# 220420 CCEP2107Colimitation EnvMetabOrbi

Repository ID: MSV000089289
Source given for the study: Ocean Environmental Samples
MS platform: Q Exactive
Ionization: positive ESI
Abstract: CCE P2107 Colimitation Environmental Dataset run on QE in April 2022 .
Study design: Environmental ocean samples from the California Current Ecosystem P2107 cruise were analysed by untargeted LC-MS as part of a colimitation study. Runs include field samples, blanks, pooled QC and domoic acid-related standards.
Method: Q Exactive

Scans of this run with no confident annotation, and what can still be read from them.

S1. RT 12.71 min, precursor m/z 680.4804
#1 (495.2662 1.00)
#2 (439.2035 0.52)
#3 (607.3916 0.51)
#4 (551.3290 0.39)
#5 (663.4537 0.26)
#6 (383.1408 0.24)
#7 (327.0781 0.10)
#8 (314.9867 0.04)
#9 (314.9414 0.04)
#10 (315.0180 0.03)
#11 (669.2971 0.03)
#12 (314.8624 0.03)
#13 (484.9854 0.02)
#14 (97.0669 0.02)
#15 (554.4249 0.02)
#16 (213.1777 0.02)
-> [M+NH4]+ of C42H63O4P, probably Tris(2,4-di-tert-butylphenyl)phosphate, CC(C)(C)c1ccc(OP(=O)(Oc2ccc(C(C)(C)C)cc2C(C)(C)C)Oc2ccc(C(C)(C)C)cc2C(C)(C)C)c(C(C)(C)C)c1. Likely class: Organic phosphoric acids and derivatives.
Candidates for C42H63O4P [M+NH4]+, with the chance of each: 0.83 Tris(2,4-di-tert-butylphenyl)phosphate, CC(C)(C)c1ccc(OP(=O)(Oc2ccc(C(C)(C)C)cc2C(C)(C)C)Oc2ccc(C(C)(C)C)cc2C(C)(C)C)c(C(C)(C)C)c1; 0.17 other
Annotated peaks: 663.4537 = C42H64O4P+ (loss of NH3); 607.3916 = C38H56O4P+ (loss of C4H11N); 551.3290 = C34H48O4P+; 495.2662 = C30H40O4P+; 439.2035 = C26H32O4P+; 383.1408 = C22H24O4P+; 327.0781 = C18H16O4P+

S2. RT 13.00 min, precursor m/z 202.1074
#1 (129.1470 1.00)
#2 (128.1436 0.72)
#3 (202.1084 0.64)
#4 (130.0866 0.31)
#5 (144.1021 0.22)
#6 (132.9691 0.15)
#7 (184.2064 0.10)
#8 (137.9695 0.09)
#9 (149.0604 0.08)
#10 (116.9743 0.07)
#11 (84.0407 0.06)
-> Composition C9H16NO4+; not identified further. This scan alone may not settle the call.

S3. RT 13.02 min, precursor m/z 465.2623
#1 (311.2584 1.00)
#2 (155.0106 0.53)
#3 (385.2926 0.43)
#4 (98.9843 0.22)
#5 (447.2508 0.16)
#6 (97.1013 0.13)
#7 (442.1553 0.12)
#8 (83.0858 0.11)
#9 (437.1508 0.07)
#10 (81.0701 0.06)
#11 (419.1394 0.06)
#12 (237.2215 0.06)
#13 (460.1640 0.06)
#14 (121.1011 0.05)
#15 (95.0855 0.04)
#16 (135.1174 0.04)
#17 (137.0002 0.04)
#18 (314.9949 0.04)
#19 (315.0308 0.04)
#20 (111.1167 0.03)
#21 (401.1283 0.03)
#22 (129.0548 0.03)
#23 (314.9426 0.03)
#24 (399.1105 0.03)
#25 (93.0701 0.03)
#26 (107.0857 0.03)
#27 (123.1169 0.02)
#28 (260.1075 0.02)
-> A weak lead: LPG 16:1, C22H43O9P, [M+H-H2O]+.
Annotated peaks: 447.2508 = C22H40O7P+ (loss of H2O); 311.2584 = C19H35O3+; 237.2215 = C16H29O+; 155.0106 = C3H8O5P+; 137.0002 = C3H6O4P+; 135.1174 = C10H15+; 121.1011 = C9H13+; 98.9843 = H4O4P+; 97.1013 = C7H13+; 95.0855 = C7H11+; 83.0858 = C6H11+; 81.0701 = C6H9+

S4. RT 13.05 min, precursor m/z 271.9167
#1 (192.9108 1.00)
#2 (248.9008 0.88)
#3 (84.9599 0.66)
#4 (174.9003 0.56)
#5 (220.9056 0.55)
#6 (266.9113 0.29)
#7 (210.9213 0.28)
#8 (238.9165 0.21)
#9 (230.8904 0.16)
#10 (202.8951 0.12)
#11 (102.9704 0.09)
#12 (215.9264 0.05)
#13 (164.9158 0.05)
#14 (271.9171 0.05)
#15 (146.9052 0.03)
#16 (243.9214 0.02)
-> Reads as inorganic or metal-containing ion.

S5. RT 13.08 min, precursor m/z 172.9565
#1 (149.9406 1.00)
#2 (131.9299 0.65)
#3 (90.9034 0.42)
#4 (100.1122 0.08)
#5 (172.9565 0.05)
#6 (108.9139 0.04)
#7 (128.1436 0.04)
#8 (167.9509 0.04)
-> Reads as inorganic or metal-containing ion.

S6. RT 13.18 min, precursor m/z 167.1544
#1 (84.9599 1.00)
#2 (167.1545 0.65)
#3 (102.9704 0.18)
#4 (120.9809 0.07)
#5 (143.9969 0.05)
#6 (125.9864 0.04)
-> Tentative composition C10H19N2+. The call may need more than this one scan. Some main peaks are unassigned, so the spectrum may be mixed.

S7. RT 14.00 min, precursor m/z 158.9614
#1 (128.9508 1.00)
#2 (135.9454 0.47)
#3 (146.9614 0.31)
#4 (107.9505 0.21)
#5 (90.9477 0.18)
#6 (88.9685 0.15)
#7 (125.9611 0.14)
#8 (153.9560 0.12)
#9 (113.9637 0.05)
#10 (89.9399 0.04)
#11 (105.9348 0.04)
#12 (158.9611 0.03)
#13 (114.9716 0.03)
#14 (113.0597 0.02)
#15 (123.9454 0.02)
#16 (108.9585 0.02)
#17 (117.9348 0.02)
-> Reads as inorganic or metal-containing ion.
